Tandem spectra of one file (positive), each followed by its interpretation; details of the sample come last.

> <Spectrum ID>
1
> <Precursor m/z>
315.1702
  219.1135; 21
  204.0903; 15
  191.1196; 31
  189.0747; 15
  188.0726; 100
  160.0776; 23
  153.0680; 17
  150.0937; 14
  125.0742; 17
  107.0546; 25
Likely formula C18H22N2O3 ([M+H]+, ion C18H23N2O3+). Confidence 0.82. Eluted at 344 s.
Peak formulas, by exact mass: 160.0776: C10H10NO+ | 188.0726: C11H10NO2+ | 191.1196: C11H15N2O+ | 204.0903: C11H12N2O2+• | 219.1135: C12H15N2O2+ loss of C6H8O

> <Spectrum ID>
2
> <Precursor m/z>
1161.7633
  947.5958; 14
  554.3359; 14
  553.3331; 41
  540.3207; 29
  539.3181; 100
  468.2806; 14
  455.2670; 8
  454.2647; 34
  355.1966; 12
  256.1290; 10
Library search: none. Formula: undetermined. Eluted at 361 s.

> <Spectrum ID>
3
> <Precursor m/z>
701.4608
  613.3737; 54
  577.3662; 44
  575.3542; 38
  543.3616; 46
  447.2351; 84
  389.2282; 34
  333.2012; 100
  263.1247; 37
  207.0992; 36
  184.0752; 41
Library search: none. Tentative formulas, best first: C43H59F2N4O2+ (score 0.16, explains 100%). Eluted at 496 s.

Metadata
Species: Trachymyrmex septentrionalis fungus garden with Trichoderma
MS platform: impact
Material: fungus garden
Treatment: Trichoderma sp. JKS1884
Extract: dichloromethane-methanol 2:1
Study: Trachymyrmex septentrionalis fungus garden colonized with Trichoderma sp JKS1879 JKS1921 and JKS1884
